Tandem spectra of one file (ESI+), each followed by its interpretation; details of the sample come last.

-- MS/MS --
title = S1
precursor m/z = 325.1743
• 182.0804 — 100 "C9H12NO3+"
• 164.0706 — 76 "C9H10NO2+"
• 136.0755 — 74 "C8H10NO+"
• 309.2088 — 17
• 137.0809 — 16
• 83.0876 — 15
• 86.0935 — 14
• 310.6984 — 10
• 165.0701 — 9 "C13H9+"
• 126.0897 — 8
• 183.0812 — 8
• 107.0908 — 7
• 136.1062 — 7
• 252.1434 — 7
Result: Tentative composition C16H25N2O5+. The call may need more than this one scan. Confidence 0.52. It comes off at 3.0 min.

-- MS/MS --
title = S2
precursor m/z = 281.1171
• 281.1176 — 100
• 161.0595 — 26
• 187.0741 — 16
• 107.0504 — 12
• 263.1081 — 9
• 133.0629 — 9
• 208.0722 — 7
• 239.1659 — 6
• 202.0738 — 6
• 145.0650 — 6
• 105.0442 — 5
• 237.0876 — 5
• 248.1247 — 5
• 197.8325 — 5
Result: Ion formula C18H17O3+; adduct and structure open. It comes off at 3.2 min.

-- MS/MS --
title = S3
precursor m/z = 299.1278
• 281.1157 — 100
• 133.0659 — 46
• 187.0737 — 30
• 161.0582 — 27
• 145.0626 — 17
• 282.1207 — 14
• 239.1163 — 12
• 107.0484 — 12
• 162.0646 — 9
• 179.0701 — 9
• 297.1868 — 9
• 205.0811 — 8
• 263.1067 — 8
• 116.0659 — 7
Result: Tentatively Enterolactone, O=C1OCC(Cc2cccc(O)c2)C1Cc1cccc(O)c1 (C18H18O4, [M+H]+). It comes off at 3.2 min.

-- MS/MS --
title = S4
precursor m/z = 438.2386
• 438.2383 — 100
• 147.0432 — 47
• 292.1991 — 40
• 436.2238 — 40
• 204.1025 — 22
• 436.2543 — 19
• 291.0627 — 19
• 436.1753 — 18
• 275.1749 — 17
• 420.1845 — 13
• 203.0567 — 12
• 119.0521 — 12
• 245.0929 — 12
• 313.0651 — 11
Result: Likely Dicoumaroyl Spermidine, O=C(C=Cc1ccc(O)cc1)NCCCCNCCCNC(=O)C=Cc1ccc(O)cc1 or a close isomer (C25H31N3O4, [M+H]+). It comes off at 2.9 min.

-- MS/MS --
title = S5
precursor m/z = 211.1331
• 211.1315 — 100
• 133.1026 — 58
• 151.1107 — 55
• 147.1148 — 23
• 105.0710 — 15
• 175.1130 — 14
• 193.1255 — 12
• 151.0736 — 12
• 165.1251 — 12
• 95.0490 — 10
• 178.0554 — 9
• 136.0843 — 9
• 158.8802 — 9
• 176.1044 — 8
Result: Ion formula C12H19O3+; adduct and structure open. It comes off at 2.7 min.

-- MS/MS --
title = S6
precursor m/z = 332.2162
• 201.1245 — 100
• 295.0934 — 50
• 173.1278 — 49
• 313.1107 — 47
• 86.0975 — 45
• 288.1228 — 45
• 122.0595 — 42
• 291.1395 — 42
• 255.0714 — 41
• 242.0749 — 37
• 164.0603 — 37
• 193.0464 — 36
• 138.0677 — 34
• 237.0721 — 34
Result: Small ions: 173.1278 C8H17N2O2+, 122.0595 C7H8NO+. No confident formula. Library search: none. It comes off at 2.7 min.

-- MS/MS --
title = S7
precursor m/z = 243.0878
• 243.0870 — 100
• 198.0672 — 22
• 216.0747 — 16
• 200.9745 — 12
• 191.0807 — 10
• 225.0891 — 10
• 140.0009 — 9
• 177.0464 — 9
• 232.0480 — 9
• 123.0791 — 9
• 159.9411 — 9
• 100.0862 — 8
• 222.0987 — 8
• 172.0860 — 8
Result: Tentative composition C12H11N4O2+. It comes off at 3.2 min.

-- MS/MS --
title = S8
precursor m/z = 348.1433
• 295.0950 — 100 "C18H15O4+ (loss of 2 H2O + NH3)"
• 313.1057 — 43 "C18H17O5+ (loss of H2O + NH3)"
• 267.1013 — 35 "C17H15O3+ (loss of CH7NO3)"
• 348.1436 — 20 "C18H22NO6+ precursor"
• 249.0873 — 18
• 296.0988 — 11
• 219.1126 — 9
• 225.0930 — 7
• 142.0868 — 6
• 221.0982 — 6
• 207.0784 — 6
• 314.1122 — 6
• 239.1065 — 6 "C16H15O2+"
• 286.1205 — 6
Result: Ion formula C18H22NO6+; adduct and structure open. A better scan would help confirm this. Confidence 0.96. It comes off at 3.4 min.

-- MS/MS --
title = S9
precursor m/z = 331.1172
• 295.0959 — 100 "C18H15O4+ (loss of 2 H2O)"
• 267.1003 — 74 "C17H15O3+ (loss of CH2O2 + H2O)"
• 225.0913 — 22 "C15H13O2+"
• 249.0897 — 22 "C17H13O2+ (loss of CH6O4)"
• 296.0990 — 17
• 221.0952 — 14 "C16H13O+"
• 277.0847 — 12 "C18H13O3+ (loss of 3 H2O)"
• 268.1050 — 11
• 313.1040 — 11
• 210.0672 — 9
• 197.0954 — 9 "C14H13O+"
• 179.0887 — 7
• 253.0853 — 7 "C16H13O3+ (loss of C2H6O3)"
• 178.0740 — 7
Result: Likely formula C18H18O6 ([M+H]+, ion C18H19O6+). Confidence 0.89. It comes off at 3.4 min.
Structure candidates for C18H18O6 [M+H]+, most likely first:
O=C(O)CCc1ccc(O)c(-c2cc(CCC(=O)O)ccc2O)c1 (26%)
O=C(O)CCc1ccc(Oc2cc(CCC(=O)O)ccc2O)cc1 (8%)
something else (66%)

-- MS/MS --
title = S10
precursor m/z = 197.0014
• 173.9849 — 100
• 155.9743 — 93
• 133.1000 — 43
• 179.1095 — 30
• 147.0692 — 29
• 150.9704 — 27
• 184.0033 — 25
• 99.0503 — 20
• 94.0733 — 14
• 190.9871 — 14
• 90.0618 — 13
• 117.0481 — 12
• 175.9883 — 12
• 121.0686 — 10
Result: Reads as inorganic or metal-containing ion. A better scan would help confirm this. Confidence 0.76. It comes off at 2.9 min.

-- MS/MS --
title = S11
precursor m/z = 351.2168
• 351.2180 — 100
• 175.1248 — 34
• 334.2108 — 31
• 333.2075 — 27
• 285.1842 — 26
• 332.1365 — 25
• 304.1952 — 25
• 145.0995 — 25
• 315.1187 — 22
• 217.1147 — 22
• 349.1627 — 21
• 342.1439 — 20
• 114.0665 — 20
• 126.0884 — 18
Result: Tentative composition C20H31O5+. Much of the strong signal is not assigned to this ion. It comes off at 3.2 min.

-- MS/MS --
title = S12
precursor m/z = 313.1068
• 295.0955 — 100 "C18H15O4+ (loss of H2O)"
• 267.1005 — 38 "C17H15O3+ (loss of CH2O2)"
• 249.0906 — 25 "C17H13O2+ (loss of CH2O2 + H2O)"
• 296.1002 — 16
• 313.1030 — 12 "C18H17O5+ precursor"
• 225.0900 — 12 "C15H13O2+ (loss of C3H4O3)"
• 221.0959 — 11 "C16H13O+ (loss of C2H4O4)"
• 277.0876 — 10
• 268.1019 — 6
• 179.0841 — 4
• 210.0693 — 4
• 182.0738 — 4
• 211.0745 — 4
• 178.0791 — 3
Result: Likely formula C18H16O5 ([M+H]+, ion C18H17O5+). Confidence 0.87. It comes off at 3.4 min.

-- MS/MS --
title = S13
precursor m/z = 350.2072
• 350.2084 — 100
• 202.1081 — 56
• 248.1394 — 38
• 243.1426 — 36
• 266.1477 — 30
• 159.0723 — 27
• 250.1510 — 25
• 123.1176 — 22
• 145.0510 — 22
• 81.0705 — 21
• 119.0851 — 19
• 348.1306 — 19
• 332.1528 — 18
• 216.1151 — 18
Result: Tentative composition C18H28N3O4+. It comes off at 2.7 min.

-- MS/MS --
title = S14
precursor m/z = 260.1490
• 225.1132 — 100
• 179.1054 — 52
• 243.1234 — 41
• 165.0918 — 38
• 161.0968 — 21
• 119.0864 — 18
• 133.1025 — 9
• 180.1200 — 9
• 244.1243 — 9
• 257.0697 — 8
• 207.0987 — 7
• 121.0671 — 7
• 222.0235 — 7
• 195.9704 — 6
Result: Tentative composition C12H22NO5+. This ion alone may not settle the call. It comes off at 2.7 min.

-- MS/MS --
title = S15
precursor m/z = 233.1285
• 216.1010 — 100 "C13H14NO2+ (loss of NH3)"
• 233.1278 — 34 "C13H17N2O2+ precursor"
• 174.0932 — 21
• 159.0943 — 19
• 186.0897 — 15
• 132.0800 — 14 "C9H10N+"
• 217.1028 — 12
• 143.0740 — 9
• 172.1105 — 4
• 130.0650 — 4 "C9H8N+"
• 191.0867 — 4
• 159.8330 — 3
• 118.0689 — 3
• 146.0592 — 3
Result: Tentatively Tryptophan ethyl ester, CCOC(=O)C(N)Cc1c[nH]c2ccccc12 (C13H16N2O2, [M+H]+). The call may need more than this one scan. Confidence 0.58. It comes off at 2.8 min.
Structure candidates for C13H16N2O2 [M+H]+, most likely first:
Tryptophan ethyl ester, CCOC(=O)C(N)Cc1c[nH]c2ccccc12 (58%)
something else (42%)

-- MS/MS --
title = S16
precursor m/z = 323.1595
• 182.0812 — 100 "C9H12NO3+"
• 164.0700 — 57 "C9H10NO2+"
• 136.0751 — 19 "C8H10NO+"
• 124.0758 — 16 "C7H10NO+"
• 183.0854 — 12
• 215.1509 — 4
• 139.1134 — 4
• 165.0713 — 4
• 191.0848 — 3
• 83.0865 — 3
• 321.1805 — 3
• 250.1121 — 3
• 306.2822 — 3
• 125.0742 — 2
Result: Tentative composition C16H23N2O5+. Confidence 0.51. It comes off at 2.7 min.

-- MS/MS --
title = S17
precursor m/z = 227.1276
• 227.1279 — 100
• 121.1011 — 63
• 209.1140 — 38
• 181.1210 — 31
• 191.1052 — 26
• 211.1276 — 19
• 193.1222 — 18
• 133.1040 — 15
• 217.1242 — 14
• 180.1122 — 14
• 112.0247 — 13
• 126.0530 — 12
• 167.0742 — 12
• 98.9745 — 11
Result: Ion formula C12H19O4+; adduct and structure open. It comes off at 2.7 min.

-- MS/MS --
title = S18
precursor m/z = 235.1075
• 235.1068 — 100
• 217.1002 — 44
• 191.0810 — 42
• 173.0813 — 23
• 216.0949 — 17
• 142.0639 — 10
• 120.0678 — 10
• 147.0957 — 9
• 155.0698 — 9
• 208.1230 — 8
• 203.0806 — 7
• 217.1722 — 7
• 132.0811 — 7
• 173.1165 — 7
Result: Likely formula C12H14N2O3 ([M+H]+, ion C12H15N2O3+). It comes off at 2.8 min.

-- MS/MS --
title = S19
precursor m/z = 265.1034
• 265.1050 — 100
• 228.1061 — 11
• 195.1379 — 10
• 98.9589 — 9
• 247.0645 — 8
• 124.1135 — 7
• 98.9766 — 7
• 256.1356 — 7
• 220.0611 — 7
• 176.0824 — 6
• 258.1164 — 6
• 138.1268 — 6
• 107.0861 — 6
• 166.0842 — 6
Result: Tentative composition C12H18NaO5+. This ion alone may not settle the call. It comes off at 2.7 min.

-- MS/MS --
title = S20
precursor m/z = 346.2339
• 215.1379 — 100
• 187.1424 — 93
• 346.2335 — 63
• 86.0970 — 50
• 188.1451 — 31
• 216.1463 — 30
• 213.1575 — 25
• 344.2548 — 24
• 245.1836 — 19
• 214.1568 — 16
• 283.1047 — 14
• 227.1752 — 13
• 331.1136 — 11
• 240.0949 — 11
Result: Likely formula C16H31N3O5 ([M+H]+, ion C16H32N3O5+). It comes off at 2.8 min.

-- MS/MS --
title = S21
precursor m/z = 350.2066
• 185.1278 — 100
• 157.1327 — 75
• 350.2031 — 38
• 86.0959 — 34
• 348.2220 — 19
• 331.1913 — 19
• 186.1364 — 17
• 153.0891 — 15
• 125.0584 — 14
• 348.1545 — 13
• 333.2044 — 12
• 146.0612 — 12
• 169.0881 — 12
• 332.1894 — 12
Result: Small ions: 86.0959 C5H12N+. Ranked ion formulas (unconfirmed): C18H28N3O4+ (54% of fragment height). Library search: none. It comes off at 3.1 min.

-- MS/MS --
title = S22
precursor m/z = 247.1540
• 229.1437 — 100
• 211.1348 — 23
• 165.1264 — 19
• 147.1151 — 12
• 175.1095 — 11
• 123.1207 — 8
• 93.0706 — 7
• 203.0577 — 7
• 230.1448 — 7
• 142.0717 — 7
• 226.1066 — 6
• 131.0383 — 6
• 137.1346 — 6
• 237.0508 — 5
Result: Neutral losses: H2O to 229.1437. Ranked ion formulas (unconfirmed): C12H23O5+ (16% of fragment height). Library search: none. It comes off at 3.3 min.

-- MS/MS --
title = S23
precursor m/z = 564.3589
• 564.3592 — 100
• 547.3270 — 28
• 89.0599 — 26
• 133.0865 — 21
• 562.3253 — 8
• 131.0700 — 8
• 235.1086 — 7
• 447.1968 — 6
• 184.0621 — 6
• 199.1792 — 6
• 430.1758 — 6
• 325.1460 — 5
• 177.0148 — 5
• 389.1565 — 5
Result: Tentative composition C24H54NO13+. It comes off at 2.9 min.

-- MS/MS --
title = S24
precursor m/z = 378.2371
• 213.1589 — 100 "C11H21N2O2+"
• 378.2403 — 46 "C20H32N3O4+ precursor"
• 185.1648 — 44 "C10H21N2O+"
• 86.0971 — 34 "C5H12N+"
• 120.0828 — 20
• 265.1494 — 18
• 376.1825 — 14
• 247.1478 — 13 "C19H19+"
• 291.2002 — 11
• 341.2703 — 11
• 376.2295 — 11
• 368.6527 — 11
• 224.1094 — 10
• 229.0929 — 10
Result: Likely formula C20H31N3O4 ([M+H]+, ion C20H32N3O4+). A better scan would help confirm this. Confidence 0.76. It comes off at 3.0 min.
Structure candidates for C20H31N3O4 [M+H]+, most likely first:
Val-Ile-Phe, CCC(C)C(NC(=O)C(N)C(C)C)C(=O)NC(Cc1ccccc1)C(=O)O (11%)
Ile-Val-Phe, CCC(C)C(N)C(=O)NC(C(=O)NC(Cc1ccccc1)C(=O)O)C(C)C (8%)
Leu-Val-Phe, CC(C)CC(N)C(=O)NC(C(=O)NC(Cc1ccccc1)C(=O)O)C(C)C (5%)
something else (76%)

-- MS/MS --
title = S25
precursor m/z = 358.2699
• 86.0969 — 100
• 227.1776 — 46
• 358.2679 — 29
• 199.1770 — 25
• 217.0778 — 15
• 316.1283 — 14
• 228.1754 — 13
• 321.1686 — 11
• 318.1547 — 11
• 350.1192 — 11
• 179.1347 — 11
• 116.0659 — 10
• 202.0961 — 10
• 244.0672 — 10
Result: Tentative composition C18H36N3O4+. It comes off at 3.0 min.

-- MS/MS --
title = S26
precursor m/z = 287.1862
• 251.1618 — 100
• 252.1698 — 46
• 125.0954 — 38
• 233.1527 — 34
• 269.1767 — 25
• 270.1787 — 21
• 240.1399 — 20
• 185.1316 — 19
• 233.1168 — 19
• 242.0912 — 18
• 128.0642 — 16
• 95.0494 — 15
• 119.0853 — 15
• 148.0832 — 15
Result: Small ions: 95.0494 C6H7O+. No confident formula. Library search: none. It comes off at 2.7 min.

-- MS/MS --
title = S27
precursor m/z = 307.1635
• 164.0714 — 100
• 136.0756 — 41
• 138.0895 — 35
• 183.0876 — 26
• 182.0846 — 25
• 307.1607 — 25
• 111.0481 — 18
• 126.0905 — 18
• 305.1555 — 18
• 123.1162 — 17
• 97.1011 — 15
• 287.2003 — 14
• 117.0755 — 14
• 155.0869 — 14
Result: Small ions: 136.0756 C8H10NO+, 123.1162 C9H15+, 97.1011 C7H13+. No confident formula. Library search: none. It comes off at 3.0 min.

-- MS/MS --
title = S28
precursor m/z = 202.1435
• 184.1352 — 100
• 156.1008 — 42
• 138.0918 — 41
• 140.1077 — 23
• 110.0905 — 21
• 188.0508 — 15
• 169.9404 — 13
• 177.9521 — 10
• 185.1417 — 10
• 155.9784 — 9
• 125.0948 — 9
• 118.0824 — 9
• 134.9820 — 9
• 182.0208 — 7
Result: Tentative composition C10H20NO3+. The call may need more than this one scan. It comes off at 3.1 min.

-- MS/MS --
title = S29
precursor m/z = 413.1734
• 283.1108 — 100 "C13H19N2O3S+"
• 206.0810 — 34 "C11H12NO3+"
• 395.1593 — 32
• 371.0524 — 32
• 136.0764 — 15 "C8H10NO+"
• 284.1111 — 13
• 411.2390 — 11
• 373.0995 — 11
• 184.0984 — 10 "C12H12N2+•"
• 366.2061 — 10
• 396.1599 — 9
• 411.1769 — 9
• 339.2409 — 9
• 411.2159 — 9
Result: Tentative composition C19H29N2O6S+. Confidence 0.58. It comes off at 3.2 min.

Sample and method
Sample origin: Mus musculus
Instrument: Bruker impact HD (Q-TOF)
Sample: time: embryonic day 15.5
Data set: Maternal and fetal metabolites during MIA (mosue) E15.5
